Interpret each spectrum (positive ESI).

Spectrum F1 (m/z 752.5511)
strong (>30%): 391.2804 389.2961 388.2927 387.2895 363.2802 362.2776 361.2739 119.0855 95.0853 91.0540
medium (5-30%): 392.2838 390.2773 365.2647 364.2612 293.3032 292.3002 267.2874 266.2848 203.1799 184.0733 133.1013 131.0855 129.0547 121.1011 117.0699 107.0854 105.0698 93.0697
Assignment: Ion formula probably C43H77NO7P+. What was isolated is the M+2 isotope of that ion. Confidence 0.75. Observed at 55.9 min.

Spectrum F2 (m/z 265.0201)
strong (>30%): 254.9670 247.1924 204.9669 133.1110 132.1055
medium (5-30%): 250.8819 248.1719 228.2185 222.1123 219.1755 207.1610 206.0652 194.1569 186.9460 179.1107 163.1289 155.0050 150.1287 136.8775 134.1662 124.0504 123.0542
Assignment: Reads as inorganic or metal-containing ion. A better scan would help confirm this. Confidence 0.75. Observed at 55.3 min.

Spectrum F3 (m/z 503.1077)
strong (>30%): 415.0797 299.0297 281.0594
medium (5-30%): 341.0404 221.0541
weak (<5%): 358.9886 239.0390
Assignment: Reads as siloxane background ion. A better scan would help confirm this. Confidence 0.93. Observed at 55.2 min.

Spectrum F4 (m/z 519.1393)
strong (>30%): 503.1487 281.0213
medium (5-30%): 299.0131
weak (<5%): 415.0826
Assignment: Reads as siloxane background ion. A better scan would help confirm this. Confidence 0.93. Observed at 55.3 min.

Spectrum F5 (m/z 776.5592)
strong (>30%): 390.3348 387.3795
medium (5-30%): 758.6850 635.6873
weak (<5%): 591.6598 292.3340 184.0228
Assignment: Composition C45H79NO7P+; not identified further. A better scan would help confirm this. Observed at 56.3 min.

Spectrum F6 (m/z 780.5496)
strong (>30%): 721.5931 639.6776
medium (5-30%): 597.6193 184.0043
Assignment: Ion formula probably C42H80NNaO8P+. This ion alone may not settle the call. Some main peaks are unassigned, so the spectrum may be mixed. Observed at 56.0 min.

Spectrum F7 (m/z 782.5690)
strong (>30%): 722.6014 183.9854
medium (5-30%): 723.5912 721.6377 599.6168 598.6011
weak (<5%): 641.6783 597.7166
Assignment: Ion formula probably C44H81NO8P+. Some main peaks are unassigned, so the spectrum may be mixed. Observed at 55.2 min.

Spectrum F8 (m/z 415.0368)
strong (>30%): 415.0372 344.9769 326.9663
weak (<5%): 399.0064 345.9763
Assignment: Reads as inorganic or metal-containing ion. Confidence 0.80. Observed at 55.2 min.

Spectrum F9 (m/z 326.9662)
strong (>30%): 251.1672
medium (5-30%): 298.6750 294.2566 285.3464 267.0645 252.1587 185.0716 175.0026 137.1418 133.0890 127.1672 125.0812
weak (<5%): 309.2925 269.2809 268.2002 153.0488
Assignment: Reads as inorganic or metal-containing ion. A better scan would help confirm this. Confidence 0.72. Observed at 55.3 min.

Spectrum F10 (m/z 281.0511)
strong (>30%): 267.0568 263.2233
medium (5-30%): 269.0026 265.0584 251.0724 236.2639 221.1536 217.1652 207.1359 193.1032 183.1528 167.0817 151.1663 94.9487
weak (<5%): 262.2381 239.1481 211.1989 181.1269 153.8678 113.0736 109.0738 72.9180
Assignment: Ion formula probably C12H14N2O2PS+. This ion alone may not settle the call. Some main peaks are unassigned, so the spectrum may be mixed. Observed at 55.3 min.

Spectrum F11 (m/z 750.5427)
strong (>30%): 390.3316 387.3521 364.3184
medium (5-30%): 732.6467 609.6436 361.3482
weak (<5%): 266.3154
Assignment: Composition C43H77NO7P+; not identified further. A better scan would help confirm this. Observed at 55.9 min.

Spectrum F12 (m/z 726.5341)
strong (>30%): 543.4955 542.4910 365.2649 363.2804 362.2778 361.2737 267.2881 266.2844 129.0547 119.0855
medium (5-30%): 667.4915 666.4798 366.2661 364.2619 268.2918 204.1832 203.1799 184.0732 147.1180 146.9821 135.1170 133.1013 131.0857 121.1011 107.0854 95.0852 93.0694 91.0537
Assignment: Low-mass fragments fit 133.1013 C10H13+, 121.1011 C9H13+, 119.0855 C9H11+, 95.0852 C7H11+, 91.0537 C7H7+. Commonly read as 91.0537 (benzyl or tropylium), though other structures fit. Observed at 55.6 min.

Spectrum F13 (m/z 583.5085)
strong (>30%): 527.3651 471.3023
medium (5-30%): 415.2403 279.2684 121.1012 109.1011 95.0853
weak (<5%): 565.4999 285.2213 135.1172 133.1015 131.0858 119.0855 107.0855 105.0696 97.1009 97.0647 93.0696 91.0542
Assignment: Low-mass fragments fit 121.1012 C9H13+, 109.1011 C8H13+, 95.0853 C7H11+. Observed at 55.7 min.

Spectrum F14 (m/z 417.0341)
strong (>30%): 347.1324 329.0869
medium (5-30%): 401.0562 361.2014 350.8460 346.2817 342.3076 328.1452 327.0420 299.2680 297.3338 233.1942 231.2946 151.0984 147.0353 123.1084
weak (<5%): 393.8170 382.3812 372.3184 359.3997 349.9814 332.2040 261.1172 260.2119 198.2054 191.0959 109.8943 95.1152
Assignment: Reads as inorganic or metal-containing ion. A better scan would help confirm this. Confidence 0.78. Observed at 55.3 min.

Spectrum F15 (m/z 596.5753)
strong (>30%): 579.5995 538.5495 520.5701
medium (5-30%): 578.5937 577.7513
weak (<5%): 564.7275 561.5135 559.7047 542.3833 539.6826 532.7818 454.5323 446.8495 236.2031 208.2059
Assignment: Reads as inorganic or metal-containing ion. Confidence 0.65. Observed at 55.7 min.

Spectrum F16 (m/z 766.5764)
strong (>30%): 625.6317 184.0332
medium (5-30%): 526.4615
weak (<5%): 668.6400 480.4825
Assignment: Ion formula probably C44H81NO7P+. A better scan would help confirm this. Some main peaks are unassigned, so the spectrum may be mixed. Observed at 56.2 min.

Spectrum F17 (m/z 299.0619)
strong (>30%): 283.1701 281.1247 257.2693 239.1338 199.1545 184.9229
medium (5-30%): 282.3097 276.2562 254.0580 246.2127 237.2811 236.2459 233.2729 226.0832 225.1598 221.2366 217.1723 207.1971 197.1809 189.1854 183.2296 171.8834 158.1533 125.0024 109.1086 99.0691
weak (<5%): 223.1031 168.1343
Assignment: Ion formula probably C12H16N2O3PS+. A better scan would help confirm this. Some main peaks are unassigned, so the spectrum may be mixed. Observed at 55.3 min.

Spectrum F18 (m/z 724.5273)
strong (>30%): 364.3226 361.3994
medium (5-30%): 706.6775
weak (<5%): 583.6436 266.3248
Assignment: Composition C41H75NO7P+; not identified further. Likely class: Glycerophospholipids. A better scan would help confirm this. Confidence 0.98. Observed at 55.5 min.

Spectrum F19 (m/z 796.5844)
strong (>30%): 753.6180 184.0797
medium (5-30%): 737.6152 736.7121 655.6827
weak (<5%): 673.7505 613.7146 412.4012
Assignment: Ion formula probably C45H83NO8P+. A better scan would help confirm this. Some main peaks are unassigned, so the spectrum may be mixed. Observed at 55.6 min.

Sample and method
Species: Homo sapiens
Instrument: LTQ Orbitrap Velos
Preparation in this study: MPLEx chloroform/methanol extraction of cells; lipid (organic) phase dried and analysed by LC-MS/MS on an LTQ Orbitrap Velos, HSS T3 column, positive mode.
Study design: Primary human lung fibroblasts were infected with recombinant MERS coronavirus (icMERS-CoV) or mock-infected, and cells were collected over a 0 to 48 h time course for lipidomics. The design compares infected with time-matched mock cells, with five replicates per condition.
Method: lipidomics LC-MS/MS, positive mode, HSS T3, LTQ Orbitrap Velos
Time: 0 h
Treatment: mock infection (no virus)
Material: primary lung fibroblasts
Dataset: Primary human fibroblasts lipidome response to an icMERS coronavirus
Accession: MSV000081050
